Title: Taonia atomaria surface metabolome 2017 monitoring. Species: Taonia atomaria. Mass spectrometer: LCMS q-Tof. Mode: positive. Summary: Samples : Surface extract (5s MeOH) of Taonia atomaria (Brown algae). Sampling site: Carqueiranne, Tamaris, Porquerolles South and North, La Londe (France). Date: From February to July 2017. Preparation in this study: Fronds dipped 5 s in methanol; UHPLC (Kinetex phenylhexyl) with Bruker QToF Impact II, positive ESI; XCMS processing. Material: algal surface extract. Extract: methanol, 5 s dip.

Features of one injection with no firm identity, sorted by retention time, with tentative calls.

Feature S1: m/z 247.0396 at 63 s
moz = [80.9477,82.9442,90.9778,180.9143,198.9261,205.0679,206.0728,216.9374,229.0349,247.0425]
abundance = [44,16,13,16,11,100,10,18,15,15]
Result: Likely inorganic or metal-containing ion. Estimated probability 0.65.

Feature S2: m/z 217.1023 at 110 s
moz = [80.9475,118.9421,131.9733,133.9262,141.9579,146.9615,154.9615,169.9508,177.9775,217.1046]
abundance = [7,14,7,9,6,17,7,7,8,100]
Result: Not annotated.

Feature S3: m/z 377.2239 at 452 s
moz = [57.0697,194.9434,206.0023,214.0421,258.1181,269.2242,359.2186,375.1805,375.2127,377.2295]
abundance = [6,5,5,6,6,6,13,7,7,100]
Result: By mass alone: 57.0697 C4H9+.

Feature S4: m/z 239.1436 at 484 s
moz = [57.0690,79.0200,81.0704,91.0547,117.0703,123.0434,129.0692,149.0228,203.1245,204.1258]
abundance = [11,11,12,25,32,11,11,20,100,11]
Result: Losses from the precursor: 2 H2O to 203.1245. By mass alone: 129.0692 C10H9+, 117.0703 C9H9+, 91.0547 C7H7+, 81.0704 C6H9+, 57.0690 C4H9+.

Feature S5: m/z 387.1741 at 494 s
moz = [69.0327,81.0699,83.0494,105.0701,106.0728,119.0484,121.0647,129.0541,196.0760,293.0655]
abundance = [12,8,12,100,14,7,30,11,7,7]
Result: Tentative composition C20H28NaO6+. Estimated probability 0.52.
Peak formulas, by exact mass: m/z 129.0541 C6H9O3+; m/z 121.0647 C8H9O+; m/z 119.0484 C8H7O+; m/z 105.0701 C8H9+; m/z 83.0494 C5H7O+; m/z 81.0699 C6H9+; m/z 69.0327 C4H5O+

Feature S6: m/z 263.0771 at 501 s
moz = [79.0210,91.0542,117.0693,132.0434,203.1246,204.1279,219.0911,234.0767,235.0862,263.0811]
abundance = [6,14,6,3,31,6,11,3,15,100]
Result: By mass alone: 117.0693 C9H9+, 91.0542 C7H7+.

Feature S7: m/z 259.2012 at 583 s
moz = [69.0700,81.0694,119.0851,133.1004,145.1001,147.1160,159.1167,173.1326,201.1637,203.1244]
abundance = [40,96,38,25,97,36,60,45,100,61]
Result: By mass alone: 81.0694 C6H9+, 69.0700 C5H9+.

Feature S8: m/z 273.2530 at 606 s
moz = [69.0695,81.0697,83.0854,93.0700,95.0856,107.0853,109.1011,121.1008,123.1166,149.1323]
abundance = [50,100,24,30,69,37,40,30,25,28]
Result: By mass alone: 123.1166 C9H15+, 83.0854 C6H11+, 69.0695 C5H9+. Ranked ion formulas (unconfirmed): C15H33N2O2+ (score 0.09, explains 88%).

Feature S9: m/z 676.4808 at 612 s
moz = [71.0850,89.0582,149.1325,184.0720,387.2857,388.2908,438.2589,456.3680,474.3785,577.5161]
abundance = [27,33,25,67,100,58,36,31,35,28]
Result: By mass alone: 149.1325 C11H17+, 71.0850 C5H11+.

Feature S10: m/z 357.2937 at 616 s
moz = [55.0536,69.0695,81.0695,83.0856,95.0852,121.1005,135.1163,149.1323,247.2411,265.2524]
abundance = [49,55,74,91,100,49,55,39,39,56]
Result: By mass alone: 149.1323 C11H17+, 135.1163 C10H15+, 121.1005 C9H13+, 95.0852 C7H11+, 83.0856 C6H11+, 81.0695 C6H9+, 69.0695 C5H9+, 55.0536 C4H7+.

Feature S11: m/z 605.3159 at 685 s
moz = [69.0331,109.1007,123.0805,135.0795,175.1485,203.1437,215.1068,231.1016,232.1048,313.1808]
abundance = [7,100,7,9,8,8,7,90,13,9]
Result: By mass alone: 109.1007 C8H13+.

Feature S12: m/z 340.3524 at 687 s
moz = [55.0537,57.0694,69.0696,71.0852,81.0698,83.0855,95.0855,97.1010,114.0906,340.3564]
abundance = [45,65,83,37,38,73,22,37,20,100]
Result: Tentative composition C22H46NO+. Estimated probability 0.69.
Candidates for C22H45NO [M+H]+, with the chance of each: Docosanamide, CCCCCCCCCCCCCCCCCCCCCC(N)=O, p=15%; something else, p=85%
Peak formulas, by exact mass: m/z 340.3564 C22H46NO+ precursor; m/z 114.0906 C6H12NO+; m/z 97.1010 C7H13+; m/z 95.0855 C7H11+; m/z 83.0855 C6H11+; m/z 81.0698 C6H9+; m/z 71.0852 C5H11+; m/z 69.0696 C5H9+; m/z 57.0694 C4H9+; m/z 55.0537 C4H7+

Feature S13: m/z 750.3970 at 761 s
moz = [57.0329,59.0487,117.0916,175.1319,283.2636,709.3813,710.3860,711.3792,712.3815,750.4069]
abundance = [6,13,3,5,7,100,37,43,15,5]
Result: By mass alone: 59.0487 C3H7O+, 57.0329 C3H5O+.
